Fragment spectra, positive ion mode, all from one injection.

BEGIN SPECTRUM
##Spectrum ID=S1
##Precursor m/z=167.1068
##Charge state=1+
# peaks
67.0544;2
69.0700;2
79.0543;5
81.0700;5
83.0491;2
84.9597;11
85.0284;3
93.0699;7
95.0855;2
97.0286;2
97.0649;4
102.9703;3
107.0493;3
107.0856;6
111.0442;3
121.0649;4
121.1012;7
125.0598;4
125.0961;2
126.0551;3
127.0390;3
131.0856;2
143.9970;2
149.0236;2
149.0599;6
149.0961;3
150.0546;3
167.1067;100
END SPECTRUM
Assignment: The ion is C10H15O2+. Estimated probability 1.00. Eluted at 6.4 min.
Fragment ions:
  167.1067 C10H15O2+ precursor
  149.0961 C10H13O+
  131.0856 C10H11+
  125.0961 C8H13O+
  125.0598 C7H9O2+
  121.0649 C8H9O+
  111.0442 C6H7O2+
  107.0856 C8H11+
  107.0493 C7H7O+
  97.0649 C6H9O+
  97.0286 C5H5O2+
  95.0855 C7H11+
  93.0699 C7H9+
  85.0284 C4H5O2+
  83.0491 C5H7O+
  81.0700 C6H9+
  79.0543 C6H7+
  69.0700 C5H9+
  67.0544 C5H7+

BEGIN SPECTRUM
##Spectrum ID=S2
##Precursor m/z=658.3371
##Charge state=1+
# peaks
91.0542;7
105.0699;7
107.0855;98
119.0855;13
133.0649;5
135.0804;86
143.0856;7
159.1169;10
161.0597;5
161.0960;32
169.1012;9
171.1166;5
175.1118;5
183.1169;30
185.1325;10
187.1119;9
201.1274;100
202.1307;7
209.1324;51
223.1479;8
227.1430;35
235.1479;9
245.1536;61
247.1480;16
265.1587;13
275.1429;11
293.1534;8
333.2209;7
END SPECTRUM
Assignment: Tentative formulas, best first: C39H48NO8+ 0.55. The first would be C39H47NO8 as [M+H]+. Under C39H48NO8+: main product ions: 333.2209 C24H29O+, 293.1534 C20H21O2+, 275.1429 C20H19O+, 265.1587 C19H21O+, 247.1480 C19H19+, 245.1536 C16H21O2+, 235.1479 C18H19+, 227.1430 C16H19O+, 223.1479 C17H19+, 209.1324 C16H17+, 201.1274 C14H17O+, 187.1119 C13H15O+, 185.1325 C14H17+, 183.1169 C14H15+, 175.1118 C12H15O+, 171.1166 C13H15+, 169.1012 C13H13+, 161.0960 C11H13O+, 161.0597 C10H9O2+, 159.1169 C12H15+, 143.0856 C11H11+, 135.0804 C9H11O+, 133.0649 C9H9O+, 119.0855 C9H11+, 107.0855 C8H11+, 105.0699 C8H9+, 91.0542 C7H7+. Eluted at 6.3 min.

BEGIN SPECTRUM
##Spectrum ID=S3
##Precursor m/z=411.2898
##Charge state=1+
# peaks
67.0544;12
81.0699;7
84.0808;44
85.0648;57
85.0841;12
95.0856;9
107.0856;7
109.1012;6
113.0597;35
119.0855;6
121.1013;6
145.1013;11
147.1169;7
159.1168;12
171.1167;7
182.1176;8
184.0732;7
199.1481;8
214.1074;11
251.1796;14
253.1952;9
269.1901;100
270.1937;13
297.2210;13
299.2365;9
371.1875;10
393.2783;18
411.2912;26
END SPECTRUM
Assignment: Mass differences fit H2O to 393.2783. Fragments with one fitting formula: 171.1167 C13H15+, 159.1168 C12H15+, 147.1169 C11H15+, 145.1013 C11H13+, 119.0855 C9H11+, 113.0597 C6H9O2+, 109.1012 C8H13+, 107.0856 C8H11+, 95.0856 C7H11+, 85.0648 C5H9O+, 84.0808 C5H10N+, 81.0699 C6H9+, 67.0544 C5H7+. Often a marker: 84.0808 (lysine or pipecolate immonium); isomers are possible. Eluted at 6.1 min.

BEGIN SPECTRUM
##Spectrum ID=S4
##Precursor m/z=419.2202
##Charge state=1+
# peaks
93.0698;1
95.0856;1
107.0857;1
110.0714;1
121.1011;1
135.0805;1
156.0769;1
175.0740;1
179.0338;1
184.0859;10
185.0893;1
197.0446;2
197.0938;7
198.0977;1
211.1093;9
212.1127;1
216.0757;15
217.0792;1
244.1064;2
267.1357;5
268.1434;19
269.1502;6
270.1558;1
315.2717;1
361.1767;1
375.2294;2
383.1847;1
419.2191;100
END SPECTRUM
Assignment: Best ion formula, uncertain: C25H32NaO4+. Another ion of the same compound would help confirm this. Estimated probability 0.69. Eluted at 6.2 min.
Fragment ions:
  419.2191 C25H32NaO4+ precursor
  375.2294 C24H32NaO2+
  268.1434 C16H21NaO2+•
  267.1357 C16H20NaO2+
  216.0757 C11H13NaO3+•
  211.1093 C13H16NaO+
  197.0938 C12H14NaO+
  184.0859 C11H13NaO+•
  179.0338 C9H7O4+
  175.0740 C9H12NaO2+
  135.0805 C9H11O+

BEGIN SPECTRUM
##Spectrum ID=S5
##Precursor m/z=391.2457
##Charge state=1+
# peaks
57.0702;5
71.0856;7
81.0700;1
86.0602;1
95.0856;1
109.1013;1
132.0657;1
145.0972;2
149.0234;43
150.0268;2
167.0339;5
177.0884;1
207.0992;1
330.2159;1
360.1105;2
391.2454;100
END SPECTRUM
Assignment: Best ion formula, uncertain: C21H36NaO5+. A better scan would help confirm this. Estimated probability 0.81. Eluted at 6.3 min.
Fragment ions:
  391.2454 C21H36NaO5+ precursor
  167.0339 C8H7O4+
  149.0234 C8H5O3+
  71.0856 C5H11+
  57.0702 C4H9+

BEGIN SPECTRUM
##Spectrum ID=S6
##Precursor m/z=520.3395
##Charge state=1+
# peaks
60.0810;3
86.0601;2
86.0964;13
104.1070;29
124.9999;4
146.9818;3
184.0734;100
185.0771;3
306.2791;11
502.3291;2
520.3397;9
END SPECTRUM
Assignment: Likely formula C26H50NO7P ([M+H]+, ion C26H51NO7P+). Class: Glycerophospholipids. Estimated probability 0.95. Eluted at 6.3 min.
Fragment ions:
  520.3397 C26H51NO7P+ precursor
  306.2791 C20H36NO+
  184.0734 C5H15NO4P+
  124.9999 C2H6O4P+
  104.1070 C5H14NO+
  86.0964 C5H12N+

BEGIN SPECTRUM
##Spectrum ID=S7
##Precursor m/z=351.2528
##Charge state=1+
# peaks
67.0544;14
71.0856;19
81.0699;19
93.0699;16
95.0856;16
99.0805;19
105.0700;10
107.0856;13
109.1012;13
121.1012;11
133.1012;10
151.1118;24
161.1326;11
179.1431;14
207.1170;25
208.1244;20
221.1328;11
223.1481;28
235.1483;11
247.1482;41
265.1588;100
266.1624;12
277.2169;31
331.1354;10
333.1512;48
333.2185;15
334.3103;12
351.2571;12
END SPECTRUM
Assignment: The ion is C21H35O4+. A better scan would help confirm this. Eluted at 6.3 min.

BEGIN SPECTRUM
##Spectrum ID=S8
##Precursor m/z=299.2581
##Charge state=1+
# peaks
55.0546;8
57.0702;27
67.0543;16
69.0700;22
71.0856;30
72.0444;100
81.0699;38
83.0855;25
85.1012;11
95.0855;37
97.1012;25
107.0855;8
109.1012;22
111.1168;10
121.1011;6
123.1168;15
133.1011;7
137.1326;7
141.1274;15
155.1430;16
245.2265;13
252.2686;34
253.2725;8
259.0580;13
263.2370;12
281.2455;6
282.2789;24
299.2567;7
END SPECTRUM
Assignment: Likely formula C18H34O3 ([M+H]+, ion C18H35O3+). Estimated probability 0.74. Eluted at 6.2 min.
Chance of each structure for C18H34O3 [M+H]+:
  FA 18:1+1O, CCCCCCCCC1OC1CCCCCCCC(=O)O: 0.08
  not listed: 0.92
Fragment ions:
  299.2567 C18H35O3+ precursor
  263.2370 C18H31O+
  245.2265 C18H29+
  155.1430 C10H19O+
  141.1274 C9H17O+
  137.1326 C10H17+
  133.1011 C10H13+
  123.1168 C9H15+
  111.1168 C8H15+
  109.1012 C8H13+
  107.0855 C8H11+
  97.1012 C7H13+
  95.0855 C7H11+
  85.1012 C6H13+
  83.0855 C6H11+
  81.0699 C6H9+
  71.0856 C5H11+
  69.0700 C5H9+
  67.0543 C5H7+
  57.0702 C4H9+
  55.0546 C4H7+

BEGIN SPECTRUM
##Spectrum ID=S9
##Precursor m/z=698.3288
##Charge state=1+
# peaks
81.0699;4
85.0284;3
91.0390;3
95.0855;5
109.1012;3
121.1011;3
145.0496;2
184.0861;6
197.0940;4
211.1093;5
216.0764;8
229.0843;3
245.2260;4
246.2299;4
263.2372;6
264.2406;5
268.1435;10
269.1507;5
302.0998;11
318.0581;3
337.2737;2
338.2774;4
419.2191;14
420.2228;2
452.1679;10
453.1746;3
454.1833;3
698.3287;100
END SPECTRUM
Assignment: Fragments with one fitting formula: 145.0496 C6H9O4+, 109.1012 C8H13+, 95.0855 C7H11+, 91.0390 C3H7O3+, 85.0284 C4H5O2+, 81.0699 C6H9+. Eluted at 6.3 min.

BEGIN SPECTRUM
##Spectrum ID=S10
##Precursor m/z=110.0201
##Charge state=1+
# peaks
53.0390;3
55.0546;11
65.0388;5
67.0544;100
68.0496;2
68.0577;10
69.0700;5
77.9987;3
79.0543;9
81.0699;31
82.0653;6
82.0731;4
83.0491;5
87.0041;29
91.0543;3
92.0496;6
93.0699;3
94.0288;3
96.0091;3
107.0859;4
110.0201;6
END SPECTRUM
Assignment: No confident match or formula. Eluted at 6.1 min.

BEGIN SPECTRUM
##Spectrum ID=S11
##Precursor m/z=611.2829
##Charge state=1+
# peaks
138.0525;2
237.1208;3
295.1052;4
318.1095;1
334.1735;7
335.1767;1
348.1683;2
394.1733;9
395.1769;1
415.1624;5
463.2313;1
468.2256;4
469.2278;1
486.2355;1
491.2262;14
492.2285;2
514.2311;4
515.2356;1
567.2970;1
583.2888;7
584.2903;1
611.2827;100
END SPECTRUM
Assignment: Best ion formula, uncertain: C33H40N4NaO6+. Estimated probability 0.58. Eluted at 6.2 min.
Chance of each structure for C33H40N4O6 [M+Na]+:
  CC(C)C1NC(=O)C2CCCN2C(=O)C(Cc2ccccc2)NC(=O)C(Cc2ccccc2)OC(=O)C2CCCN2C1=O (in silico): 0.13
  not listed: 0.87
Fragment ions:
  611.2827 C33H40N4NaO6+ precursor
  583.2888 C32H40N4NaO5+
  514.2311 C28H33N3NaO5+
  491.2262 C25H32N4NaO5+
  486.2355 C27H33N3NaO4+
  468.2256 C27H31N3NaO3+
  463.2313 C24H32N4NaO4+
  394.1733 C20H25N3NaO4+
  348.1683 C19H23N3NaO2+
  334.1735 C15H25N3NaO4+
  295.1052 C15H16N2NaO3+
  237.1208 C10H18N2NaO3+
  138.0525 C5H9NNaO2+

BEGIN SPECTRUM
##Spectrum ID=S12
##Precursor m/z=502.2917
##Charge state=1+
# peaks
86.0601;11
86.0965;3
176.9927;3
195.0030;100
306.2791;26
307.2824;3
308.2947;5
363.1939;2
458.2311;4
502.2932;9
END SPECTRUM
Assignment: [M+Na]+ of C23H46NO7P; a weak lead is GP-NAE 18:1, CCCCCCCCC=CCCCCCCCC(=O)NCCOP(=O)(O)OCC(O)CO or something close to it. Class: Glycerophospholipids. Estimated probability 0.51. Eluted at 6.3 min.
Chance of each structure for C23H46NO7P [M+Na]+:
  GP-NAE 18:1, CCCCCCCCC=CCCCCCCCC(=O)NCCOP(=O)(O)OCC(O)CO: 0.51
  CCCCCCCCC=CCCCCCCCC(=O)C(CN)OP(=O)(O)OCC(O)CO: 0.06
  not listed: 0.43
Fragment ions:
  502.2932 C23H46NNaO7P+ precursor
  308.2947 C20H38NO+
  306.2791 C20H36NO+
  195.0030 C3H9NaO6P+
  86.0601 C4H8NO+

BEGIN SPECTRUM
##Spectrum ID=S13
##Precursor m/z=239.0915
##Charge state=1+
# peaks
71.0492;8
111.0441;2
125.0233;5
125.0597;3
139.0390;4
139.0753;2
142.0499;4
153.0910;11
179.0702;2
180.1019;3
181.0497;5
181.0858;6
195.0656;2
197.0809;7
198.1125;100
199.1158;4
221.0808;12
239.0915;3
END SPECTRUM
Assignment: Likely formula C12H14O5 ([M+H]+, ion C12H15O5+). Some main peaks are unassigned, so the spectrum may be mixed. Eluted at 6.2 min.

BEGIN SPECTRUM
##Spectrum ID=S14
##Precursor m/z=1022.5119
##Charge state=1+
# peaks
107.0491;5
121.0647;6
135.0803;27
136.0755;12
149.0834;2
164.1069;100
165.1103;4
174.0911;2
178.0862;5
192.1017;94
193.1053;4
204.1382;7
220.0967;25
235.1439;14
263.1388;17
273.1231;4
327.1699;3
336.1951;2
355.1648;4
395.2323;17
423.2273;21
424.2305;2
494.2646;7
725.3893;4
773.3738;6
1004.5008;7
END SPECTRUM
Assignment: Fragments with one fitting formula: 164.1069 C10H14NO+, 136.0755 C8H10NO+, 135.0803 C9H11O+, 121.0647 C8H9O+, 107.0491 C7H7O+. Eluted at 6.2 min.

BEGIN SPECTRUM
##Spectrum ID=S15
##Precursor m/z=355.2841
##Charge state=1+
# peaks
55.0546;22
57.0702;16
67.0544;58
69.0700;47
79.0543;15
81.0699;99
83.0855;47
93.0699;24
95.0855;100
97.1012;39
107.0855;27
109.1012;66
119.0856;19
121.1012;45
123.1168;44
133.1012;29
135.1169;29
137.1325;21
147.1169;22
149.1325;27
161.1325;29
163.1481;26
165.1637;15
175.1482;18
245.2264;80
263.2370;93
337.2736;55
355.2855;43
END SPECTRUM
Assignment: Likely formula C21H38O4 ([M+H]+, ion C21H39O4+). Estimated probability 0.97. Eluted at 6.2 min.
Fragment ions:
  355.2855 C21H39O4+ precursor
  337.2736 C21H37O3+
  263.2370 C18H31O+
  245.2264 C18H29+
  175.1482 C13H19+
  165.1637 C12H21+
  163.1481 C12H19+
  161.1325 C12H17+
  149.1325 C11H17+
  147.1169 C11H15+
  137.1325 C10H17+
  135.1169 C10H15+
  133.1012 C10H13+
  123.1168 C9H15+
  119.0856 C9H11+
  109.1012 C8H13+
  107.0855 C8H11+
  97.1012 C7H13+
  95.0855 C7H11+
  93.0699 C7H9+
  83.0855 C6H11+
  81.0699 C6H9+
  79.0543 C6H7+
  69.0700 C5H9+
  67.0544 C5H7+
  57.0702 C4H9+
  55.0546 C4H7+

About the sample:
Sample origin: Alternaria
Acquired on: Q Exactive
Method: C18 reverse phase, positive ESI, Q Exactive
Time: 3 weeks
Extract: ethyl acetate
Material: fungal culture extract
Title: Chemical and Genetic Fungal Diversity
